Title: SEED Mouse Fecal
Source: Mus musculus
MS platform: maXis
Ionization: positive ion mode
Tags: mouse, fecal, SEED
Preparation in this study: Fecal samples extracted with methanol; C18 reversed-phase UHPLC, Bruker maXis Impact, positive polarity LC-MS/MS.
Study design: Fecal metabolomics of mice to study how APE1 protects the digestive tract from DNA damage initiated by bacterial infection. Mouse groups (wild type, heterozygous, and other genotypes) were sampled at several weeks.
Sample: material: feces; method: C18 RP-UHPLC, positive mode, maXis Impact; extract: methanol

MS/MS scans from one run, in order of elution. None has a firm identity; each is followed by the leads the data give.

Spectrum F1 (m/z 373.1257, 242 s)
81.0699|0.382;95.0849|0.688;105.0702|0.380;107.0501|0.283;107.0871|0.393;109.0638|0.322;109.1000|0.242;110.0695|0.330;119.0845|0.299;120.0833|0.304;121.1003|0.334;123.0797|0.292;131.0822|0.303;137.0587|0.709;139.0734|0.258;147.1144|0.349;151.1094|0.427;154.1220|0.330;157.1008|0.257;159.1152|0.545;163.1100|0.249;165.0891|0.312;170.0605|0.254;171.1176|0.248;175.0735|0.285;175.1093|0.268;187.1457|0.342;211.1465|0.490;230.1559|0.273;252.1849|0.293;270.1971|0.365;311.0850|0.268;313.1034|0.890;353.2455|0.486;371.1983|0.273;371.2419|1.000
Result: Tentative composition C20H21O7+. This scan alone may not settle the call. Much of the strong signal is not assigned to this ion.

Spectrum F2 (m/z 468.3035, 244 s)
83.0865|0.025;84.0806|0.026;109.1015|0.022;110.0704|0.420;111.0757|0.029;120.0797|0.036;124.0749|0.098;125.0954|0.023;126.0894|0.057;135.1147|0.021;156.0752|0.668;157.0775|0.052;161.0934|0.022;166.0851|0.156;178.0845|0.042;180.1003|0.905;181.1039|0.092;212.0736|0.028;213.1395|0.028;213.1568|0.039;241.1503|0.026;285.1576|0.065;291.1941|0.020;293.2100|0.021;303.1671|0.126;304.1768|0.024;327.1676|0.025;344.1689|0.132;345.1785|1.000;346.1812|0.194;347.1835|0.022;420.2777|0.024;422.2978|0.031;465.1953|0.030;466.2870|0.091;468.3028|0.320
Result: Likely formula C24H41N3O6 ([M+H]+, ion C24H42N3O6+). This scan alone may not settle the call.

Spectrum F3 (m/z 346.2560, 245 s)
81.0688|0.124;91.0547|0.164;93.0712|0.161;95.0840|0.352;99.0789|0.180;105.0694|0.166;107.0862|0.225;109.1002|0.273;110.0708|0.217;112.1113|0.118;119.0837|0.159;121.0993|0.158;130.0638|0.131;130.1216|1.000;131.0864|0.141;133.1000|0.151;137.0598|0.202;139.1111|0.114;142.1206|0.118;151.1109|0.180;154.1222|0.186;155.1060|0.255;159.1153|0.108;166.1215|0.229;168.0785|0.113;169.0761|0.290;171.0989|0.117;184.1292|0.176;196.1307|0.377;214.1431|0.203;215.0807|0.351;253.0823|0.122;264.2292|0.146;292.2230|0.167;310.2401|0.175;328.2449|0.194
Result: Tentative composition C18H36NO5+. This scan alone may not settle the call.

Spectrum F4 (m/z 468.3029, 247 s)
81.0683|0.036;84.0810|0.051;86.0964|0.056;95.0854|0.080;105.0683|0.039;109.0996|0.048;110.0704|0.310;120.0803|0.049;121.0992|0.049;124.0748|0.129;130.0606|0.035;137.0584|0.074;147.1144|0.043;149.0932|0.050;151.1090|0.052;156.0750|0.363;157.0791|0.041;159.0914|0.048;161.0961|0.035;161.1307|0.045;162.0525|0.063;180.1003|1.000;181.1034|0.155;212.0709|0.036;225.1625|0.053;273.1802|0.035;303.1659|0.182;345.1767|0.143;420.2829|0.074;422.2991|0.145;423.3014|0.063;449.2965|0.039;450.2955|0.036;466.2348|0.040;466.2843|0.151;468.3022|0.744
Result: Main product ions: 422.2991 C23H40N3O4+, 180.1003 C10H14NO2+, 124.0748 C7H10NO+, 110.0704 C5H8N3+. Tentative composition C24H42N3O6+.

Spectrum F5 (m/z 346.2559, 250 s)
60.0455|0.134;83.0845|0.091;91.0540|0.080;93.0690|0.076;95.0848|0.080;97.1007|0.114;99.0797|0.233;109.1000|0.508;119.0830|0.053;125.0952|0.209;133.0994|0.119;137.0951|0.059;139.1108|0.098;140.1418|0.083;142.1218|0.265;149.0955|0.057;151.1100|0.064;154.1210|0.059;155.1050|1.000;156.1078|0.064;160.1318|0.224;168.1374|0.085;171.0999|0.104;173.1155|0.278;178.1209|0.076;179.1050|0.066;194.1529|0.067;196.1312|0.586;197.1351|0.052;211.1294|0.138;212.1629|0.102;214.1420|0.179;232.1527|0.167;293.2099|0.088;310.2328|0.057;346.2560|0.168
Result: Main product ions: 173.1155 C9H17O3+, 160.1318 C8H18NO2+, 142.1218 C8H16NO+, 125.0952 C8H13O+, 109.1000 C8H13+, 99.0797 C6H11O+. Likely formula C18H35NO5 ([M+H]+, ion C18H36NO5+).

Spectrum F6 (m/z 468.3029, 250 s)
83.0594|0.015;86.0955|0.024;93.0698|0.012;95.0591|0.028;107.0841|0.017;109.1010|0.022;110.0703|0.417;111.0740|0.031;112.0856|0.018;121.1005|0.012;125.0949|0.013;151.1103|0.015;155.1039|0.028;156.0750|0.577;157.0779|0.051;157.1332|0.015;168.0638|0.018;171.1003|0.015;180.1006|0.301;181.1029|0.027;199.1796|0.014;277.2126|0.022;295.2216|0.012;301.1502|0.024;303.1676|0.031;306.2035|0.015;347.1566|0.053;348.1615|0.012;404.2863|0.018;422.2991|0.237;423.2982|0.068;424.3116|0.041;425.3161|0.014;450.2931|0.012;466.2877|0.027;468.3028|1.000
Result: Tentative composition C24H42N3O6+. This scan alone may not settle the call.

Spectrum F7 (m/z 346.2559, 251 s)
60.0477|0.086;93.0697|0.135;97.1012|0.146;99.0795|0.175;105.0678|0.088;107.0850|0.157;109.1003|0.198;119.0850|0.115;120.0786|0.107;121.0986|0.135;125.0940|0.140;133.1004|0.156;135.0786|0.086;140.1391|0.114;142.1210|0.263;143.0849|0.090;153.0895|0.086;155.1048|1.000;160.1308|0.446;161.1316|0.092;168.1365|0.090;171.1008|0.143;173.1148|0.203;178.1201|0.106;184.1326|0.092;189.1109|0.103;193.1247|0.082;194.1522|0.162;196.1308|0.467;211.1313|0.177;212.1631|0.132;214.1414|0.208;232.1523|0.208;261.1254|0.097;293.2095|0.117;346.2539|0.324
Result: Tentative composition C18H36NO5+. Another ion of the same compound would help confirm this.

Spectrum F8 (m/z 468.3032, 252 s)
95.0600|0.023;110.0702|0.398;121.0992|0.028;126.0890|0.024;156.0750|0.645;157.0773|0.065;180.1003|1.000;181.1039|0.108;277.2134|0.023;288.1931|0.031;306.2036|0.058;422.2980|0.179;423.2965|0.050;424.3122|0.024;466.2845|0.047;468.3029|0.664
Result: Tentative composition C24H42N3O6+. This scan alone may not settle the call.

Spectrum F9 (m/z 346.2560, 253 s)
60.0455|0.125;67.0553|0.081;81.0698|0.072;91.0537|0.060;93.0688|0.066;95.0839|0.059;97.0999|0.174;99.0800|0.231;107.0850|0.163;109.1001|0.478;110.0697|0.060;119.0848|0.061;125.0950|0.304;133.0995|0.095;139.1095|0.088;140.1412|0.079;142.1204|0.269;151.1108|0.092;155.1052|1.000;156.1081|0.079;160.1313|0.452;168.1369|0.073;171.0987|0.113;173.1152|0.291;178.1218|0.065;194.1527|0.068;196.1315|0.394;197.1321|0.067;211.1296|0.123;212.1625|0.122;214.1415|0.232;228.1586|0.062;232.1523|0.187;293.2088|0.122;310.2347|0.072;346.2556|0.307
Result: Main product ions: 155.1052 C9H15O2+, 125.0950 C8H13O+, 109.1001 C8H13+, 99.0800 C6H11O+. Likely formula C18H35NO5 ([M+H]+, ion C18H36NO5+).

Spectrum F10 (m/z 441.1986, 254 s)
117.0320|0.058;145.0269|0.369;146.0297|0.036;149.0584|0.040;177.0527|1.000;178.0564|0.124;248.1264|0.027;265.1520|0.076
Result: Ion formula C24H29N2O6+; adduct and structure open. This scan alone may not settle the call. Much of the strong signal is not assigned to this ion.

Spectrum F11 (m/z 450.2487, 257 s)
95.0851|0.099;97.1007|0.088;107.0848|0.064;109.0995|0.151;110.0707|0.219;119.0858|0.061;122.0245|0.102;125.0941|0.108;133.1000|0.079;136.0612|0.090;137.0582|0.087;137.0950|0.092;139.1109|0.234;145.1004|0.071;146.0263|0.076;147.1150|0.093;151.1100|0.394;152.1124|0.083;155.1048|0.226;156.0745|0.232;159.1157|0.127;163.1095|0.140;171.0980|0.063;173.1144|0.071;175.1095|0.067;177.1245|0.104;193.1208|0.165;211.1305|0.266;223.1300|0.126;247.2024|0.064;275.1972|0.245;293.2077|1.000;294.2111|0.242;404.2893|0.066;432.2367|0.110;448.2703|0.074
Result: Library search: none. Formula: undetermined. Mass differences fit H2O to 432.2367. By mass alone: 159.1157 C12H15+, 145.1004 C11H13+, 133.1000 C10H13+, 119.0858 C9H11+, 110.0707 C5H8N3+, 107.0848 C8H11+, 97.1007 C7H13+, 95.0851 C7H11+. Possible markers: 110.0707 (histidine immonium).

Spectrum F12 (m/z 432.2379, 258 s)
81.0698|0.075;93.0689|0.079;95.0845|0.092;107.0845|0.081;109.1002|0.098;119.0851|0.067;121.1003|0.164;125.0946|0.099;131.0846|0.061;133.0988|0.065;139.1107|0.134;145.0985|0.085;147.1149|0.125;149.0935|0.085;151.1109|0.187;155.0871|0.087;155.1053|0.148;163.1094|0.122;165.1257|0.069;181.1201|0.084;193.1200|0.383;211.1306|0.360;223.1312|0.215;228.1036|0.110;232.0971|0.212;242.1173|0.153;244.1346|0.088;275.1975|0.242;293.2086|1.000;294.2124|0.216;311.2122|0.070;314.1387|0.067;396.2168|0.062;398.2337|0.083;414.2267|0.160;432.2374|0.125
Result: Peaks explained: 293.2086 C18H29O3+, 223.1312 C13H19O3+. Tentative composition C21H38NO6S+.

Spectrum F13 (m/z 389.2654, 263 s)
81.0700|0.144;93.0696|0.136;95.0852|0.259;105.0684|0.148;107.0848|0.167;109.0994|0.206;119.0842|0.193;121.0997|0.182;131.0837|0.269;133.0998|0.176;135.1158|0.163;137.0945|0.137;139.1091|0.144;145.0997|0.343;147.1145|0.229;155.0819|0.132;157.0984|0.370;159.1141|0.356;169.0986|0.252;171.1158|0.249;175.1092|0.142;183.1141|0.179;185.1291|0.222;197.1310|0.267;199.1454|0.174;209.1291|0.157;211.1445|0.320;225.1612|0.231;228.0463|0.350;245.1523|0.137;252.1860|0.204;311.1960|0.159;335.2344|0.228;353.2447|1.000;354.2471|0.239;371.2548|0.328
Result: Ion formula C24H37O4+; adduct and structure open. This scan alone may not settle the call. Much of the strong signal is not assigned to this ion.

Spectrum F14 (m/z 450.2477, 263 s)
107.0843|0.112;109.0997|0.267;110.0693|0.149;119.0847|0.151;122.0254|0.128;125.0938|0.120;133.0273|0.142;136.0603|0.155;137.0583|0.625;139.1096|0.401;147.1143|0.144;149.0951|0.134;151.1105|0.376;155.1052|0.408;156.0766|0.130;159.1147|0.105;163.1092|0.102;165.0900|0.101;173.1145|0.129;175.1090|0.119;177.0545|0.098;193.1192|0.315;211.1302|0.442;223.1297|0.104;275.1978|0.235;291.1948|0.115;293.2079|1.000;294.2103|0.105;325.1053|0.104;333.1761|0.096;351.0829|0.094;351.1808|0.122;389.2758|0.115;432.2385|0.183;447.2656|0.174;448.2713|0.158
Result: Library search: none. Formula: undetermined. Mass differences fit H2O to 432.2385. By mass alone: 119.0847 C9H11+, 107.0843 C8H11+.

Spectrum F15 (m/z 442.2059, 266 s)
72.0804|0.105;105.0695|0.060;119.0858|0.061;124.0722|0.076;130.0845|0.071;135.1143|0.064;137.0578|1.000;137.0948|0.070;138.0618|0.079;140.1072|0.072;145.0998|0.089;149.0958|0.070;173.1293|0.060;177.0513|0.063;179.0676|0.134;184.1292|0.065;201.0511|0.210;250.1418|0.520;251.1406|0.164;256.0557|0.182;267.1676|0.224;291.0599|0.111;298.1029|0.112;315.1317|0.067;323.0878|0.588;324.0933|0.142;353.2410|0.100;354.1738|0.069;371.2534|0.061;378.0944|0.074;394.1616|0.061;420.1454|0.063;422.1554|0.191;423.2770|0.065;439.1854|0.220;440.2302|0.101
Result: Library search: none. Formula: undetermined. By mass alone: 149.0958 C10H13O+, 145.0998 C11H13+, 140.1072 C8H14NO+, 119.0858 C9H11+, 105.0695 C8H9+, 72.0804 C4H10N+.
